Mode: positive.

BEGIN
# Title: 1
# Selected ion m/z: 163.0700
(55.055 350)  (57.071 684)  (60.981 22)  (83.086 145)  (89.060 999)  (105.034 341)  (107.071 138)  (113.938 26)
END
Small ions: 107.071 C4H11O3+, 89.060 C4H9O2+. Tentative formulas, best first: C5H11N2O4+, score 0.33. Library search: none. RT = 12.4 min

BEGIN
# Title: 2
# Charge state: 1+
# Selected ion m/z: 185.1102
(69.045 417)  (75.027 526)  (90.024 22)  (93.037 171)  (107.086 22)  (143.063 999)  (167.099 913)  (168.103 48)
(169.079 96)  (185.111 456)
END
Mass differences fit H2O to 167.099, C3H6 to 143.063. Small ions: 69.045 C3H5N2+. No formula scored well. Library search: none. RT = 12.5 min

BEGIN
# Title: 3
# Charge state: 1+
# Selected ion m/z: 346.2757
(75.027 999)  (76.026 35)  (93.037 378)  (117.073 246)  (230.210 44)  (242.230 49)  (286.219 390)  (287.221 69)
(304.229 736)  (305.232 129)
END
Mass differences fit C3H6 to 304.229. Tentative formulas, best first: C19H40NO2S+, score 0.11. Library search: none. RT = 12.5 min

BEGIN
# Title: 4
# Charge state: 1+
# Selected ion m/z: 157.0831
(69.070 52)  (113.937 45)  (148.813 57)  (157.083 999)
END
Ion formula C6H14NaO3+; adduct and structure open. This ion alone may not settle the call. RT = 12.6 min

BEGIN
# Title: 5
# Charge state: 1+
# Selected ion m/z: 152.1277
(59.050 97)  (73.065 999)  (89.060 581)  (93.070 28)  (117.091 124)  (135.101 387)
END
Likely 2-(2-Ethoxyethoxy)ethanol, CCOCCOCCO (C6H14O3, [M+NH4]+). Class: Organooxygen compounds. RT = 12.6 min.
Candidates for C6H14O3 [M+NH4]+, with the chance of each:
- 0.81 2-(2-Ethoxyethoxy)ethanol, CCOCCOCCO
- 0.19 something else
Assigned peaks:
- 135.101 = C6H15O3+ (NH3 lost)
- 117.091 = C6H13O2+ (H2O + NH3 lost)
- 89.060 = C4H9O2+ (C2H9NO lost)
- 73.065 = C4H9O+ from *CCOCC
- 59.050 = C3H7O+ (C3H11NO2 lost)

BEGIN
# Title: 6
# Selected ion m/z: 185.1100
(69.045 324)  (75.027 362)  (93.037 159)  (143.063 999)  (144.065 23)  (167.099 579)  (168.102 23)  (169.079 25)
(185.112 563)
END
Mass differences fit H2O to 167.099, C3H6 to 143.063. Small ions: 69.045 C3H5N2+. No formula scored well. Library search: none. RT = 12.6 min

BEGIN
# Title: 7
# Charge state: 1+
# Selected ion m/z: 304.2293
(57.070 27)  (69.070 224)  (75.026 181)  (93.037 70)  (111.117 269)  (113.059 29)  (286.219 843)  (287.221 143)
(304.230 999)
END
Mass differences fit H2O to 286.219. Tentative formulas, best first: C16H34NO2S+, score 0.58. The first would be C16H33NO2S as [M+H]+. Under C16H34NO2S+: main product ions: 286.219 C16H32NOS+, 111.117 C8H15+, 93.037 C3H9OS+, 75.026 C3H7S+, 69.070 C5H9+. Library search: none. RT = 12.6 min

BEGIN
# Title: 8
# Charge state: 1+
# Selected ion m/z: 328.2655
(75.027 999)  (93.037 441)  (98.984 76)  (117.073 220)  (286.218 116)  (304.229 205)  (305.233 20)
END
Mass differences fit C3H6 to 286.218. Tentative formulas, best first: C19H38NOS+, score 0.43. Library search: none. RT = 12.7 min

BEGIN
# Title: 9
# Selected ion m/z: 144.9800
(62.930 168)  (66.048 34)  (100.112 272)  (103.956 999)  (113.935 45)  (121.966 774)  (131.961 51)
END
Reads as inorganic or metal-containing ion. RT = 12.7 min

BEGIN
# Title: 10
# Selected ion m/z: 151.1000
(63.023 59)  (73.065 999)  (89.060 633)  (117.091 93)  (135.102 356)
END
No formula scored well. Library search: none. RT = 12.7 min

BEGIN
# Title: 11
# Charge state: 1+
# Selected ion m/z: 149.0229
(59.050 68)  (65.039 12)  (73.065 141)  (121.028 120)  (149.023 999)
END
Ion formula C8H5O3+; adduct and structure open. RT = 12.7 min

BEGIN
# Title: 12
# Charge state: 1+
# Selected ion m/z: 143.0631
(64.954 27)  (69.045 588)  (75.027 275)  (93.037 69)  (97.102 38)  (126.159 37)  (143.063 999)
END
Ion C6H11N2S+, likely [M+H]+ of C6H10N2S; structure open. RT = 12.7 min.
Assigned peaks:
- 143.063 = precursor
- 75.027 = C3H7S+ (C3H4N2 lost)
- 69.045 = C3H5N2+ (C3H6S lost)

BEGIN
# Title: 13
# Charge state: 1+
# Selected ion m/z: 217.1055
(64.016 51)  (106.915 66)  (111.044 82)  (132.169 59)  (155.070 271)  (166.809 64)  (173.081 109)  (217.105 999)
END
Small ions: 155.070 C8H11O3+, 111.044 C6H7O2+. Tentative formulas, best first: C10H17O5+, score 0.25. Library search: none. RT = 12.7 min

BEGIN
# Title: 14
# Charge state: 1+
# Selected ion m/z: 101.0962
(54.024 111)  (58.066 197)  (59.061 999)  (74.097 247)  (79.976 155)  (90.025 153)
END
Small ions: 59.061 C2H7N2+, 58.066 C3H8N+. No formula scored well. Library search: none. RT = 12.8 min

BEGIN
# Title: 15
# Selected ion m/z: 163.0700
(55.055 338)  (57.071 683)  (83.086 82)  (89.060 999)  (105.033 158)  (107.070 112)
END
Small ions: 107.070 C4H11O3+, 89.060 C4H9O2+. Tentative formulas, best first: C5H11N2O4+, score 0.34. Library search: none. RT = 12.8 min

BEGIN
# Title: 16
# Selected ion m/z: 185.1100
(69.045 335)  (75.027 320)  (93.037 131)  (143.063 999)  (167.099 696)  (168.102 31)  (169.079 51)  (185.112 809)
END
Mass differences fit H2O to 167.099, C3H6 to 143.063. Small ions: 69.045 C3H5N2+. No formula scored well. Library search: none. RT = 12.8 min

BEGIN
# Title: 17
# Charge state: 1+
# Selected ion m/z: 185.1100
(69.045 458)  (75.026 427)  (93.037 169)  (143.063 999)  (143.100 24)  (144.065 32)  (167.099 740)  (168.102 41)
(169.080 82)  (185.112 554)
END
Mass differences fit H2O to 167.099, C3H6 to 143.063. Small ions: 69.045 C3H5N2+. No formula scored well. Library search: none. RT = 12.8 min

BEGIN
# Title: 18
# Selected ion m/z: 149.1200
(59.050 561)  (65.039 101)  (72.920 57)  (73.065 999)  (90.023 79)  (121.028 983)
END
No formula scored well. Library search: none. RT = 12.9 min

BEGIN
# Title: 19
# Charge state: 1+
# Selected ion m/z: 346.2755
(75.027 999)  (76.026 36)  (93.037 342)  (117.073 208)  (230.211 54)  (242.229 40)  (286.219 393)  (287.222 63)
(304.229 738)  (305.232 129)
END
Mass differences fit C3H6 to 304.229. Tentative formulas, best first: C19H40NO2S+, score 0.11. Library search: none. RT = 12.9 min

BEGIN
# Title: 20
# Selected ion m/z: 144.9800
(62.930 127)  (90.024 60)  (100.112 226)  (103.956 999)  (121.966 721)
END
Reads as inorganic or metal-containing ion. RT = 12.9 min

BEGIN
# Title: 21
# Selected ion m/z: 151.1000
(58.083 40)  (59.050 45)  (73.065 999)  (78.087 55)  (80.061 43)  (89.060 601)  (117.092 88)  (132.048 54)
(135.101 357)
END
No formula scored well. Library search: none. RT = 12.9 min

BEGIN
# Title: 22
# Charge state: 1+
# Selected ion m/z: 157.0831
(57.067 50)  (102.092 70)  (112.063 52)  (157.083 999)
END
Ion formula C6H14NaO3+; adduct and structure open. This ion alone may not settle the call. RT = 12.9 min

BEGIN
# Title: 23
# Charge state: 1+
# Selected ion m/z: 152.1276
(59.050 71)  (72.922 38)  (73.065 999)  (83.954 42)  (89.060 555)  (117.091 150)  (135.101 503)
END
Likely 2-(2-Ethoxyethoxy)ethanol, CCOCCOCCO (C6H14O3, [M+NH4]+). Class: Organooxygen compounds. RT = 13.0 min.
Candidates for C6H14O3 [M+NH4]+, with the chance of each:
- 0.81 2-(2-Ethoxyethoxy)ethanol, CCOCCOCCO
- 0.19 something else
Assigned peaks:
- 135.101 = C6H15O3+ (NH3 lost)
- 117.091 = C6H13O2+ (H2O + NH3 lost)
- 89.060 = C4H9O2+ (C2H9NO lost)
- 73.065 = C4H9O+ from *CCOCC
- 59.050 = C3H7O+ (C3H11NO2 lost)

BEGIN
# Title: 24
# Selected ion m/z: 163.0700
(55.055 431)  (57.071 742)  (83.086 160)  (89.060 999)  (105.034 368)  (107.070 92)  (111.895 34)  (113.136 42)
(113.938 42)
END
Small ions: 107.070 C4H11O3+, 89.060 C4H9O2+. Tentative formulas, best first: C5H11N2O4+, score 0.31. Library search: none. RT = 13.0 min

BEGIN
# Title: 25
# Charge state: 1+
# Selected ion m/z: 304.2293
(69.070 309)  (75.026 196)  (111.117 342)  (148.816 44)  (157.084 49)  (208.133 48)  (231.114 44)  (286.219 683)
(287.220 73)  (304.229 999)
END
Mass differences fit H2O to 286.219. Small ions: 111.117 C8H15+, 69.070 C5H9+. Tentative formulas, best first: C16H34NO2S+, score 0.45. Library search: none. RT = 13.0 min

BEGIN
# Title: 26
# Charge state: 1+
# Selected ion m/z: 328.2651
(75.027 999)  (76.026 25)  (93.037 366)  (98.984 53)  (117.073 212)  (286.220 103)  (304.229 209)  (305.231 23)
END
Mass differences fit C3H6 to 286.220. Tentative formulas, best first: C19H38NOS+, score 0.12. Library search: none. RT = 13.0 min

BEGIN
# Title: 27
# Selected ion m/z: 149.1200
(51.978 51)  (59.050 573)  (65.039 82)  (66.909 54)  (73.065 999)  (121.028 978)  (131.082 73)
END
No formula scored well. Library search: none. RT = 13.0 min

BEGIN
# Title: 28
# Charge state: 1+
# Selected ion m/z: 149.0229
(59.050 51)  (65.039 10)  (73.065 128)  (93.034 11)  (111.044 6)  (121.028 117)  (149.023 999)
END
Ion formula C8H5O3+; adduct and structure open. RT = 13.1 min

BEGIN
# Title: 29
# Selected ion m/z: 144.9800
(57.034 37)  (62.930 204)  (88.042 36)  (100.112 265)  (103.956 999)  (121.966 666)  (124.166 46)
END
Reads as inorganic or metal-containing ion. RT = 13.1 min

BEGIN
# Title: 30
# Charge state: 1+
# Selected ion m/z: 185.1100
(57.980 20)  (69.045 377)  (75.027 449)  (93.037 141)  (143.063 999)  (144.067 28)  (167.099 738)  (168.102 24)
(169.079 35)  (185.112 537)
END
Mass differences fit H2O to 167.099, C3H6 to 143.063. Small ions: 69.045 C3H5N2+. No formula scored well. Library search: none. RT = 13.1 min

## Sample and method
Listed for the study as a whole: Bacteria, Fungi
Instrument: Q Exactive Plus
Setting: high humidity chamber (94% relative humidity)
Material: building material coupon swab
Data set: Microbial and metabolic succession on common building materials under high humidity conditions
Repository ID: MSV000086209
